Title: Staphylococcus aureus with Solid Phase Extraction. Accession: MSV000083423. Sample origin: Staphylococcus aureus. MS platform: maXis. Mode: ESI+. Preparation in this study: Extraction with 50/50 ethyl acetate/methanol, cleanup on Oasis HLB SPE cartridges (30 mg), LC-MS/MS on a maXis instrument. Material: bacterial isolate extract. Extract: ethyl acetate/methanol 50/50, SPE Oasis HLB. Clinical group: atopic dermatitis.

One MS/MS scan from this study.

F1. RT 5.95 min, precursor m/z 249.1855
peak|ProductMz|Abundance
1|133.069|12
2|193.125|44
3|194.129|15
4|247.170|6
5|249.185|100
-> Best ion formula, uncertain: C16H25O2+. This scan alone may not settle the call.
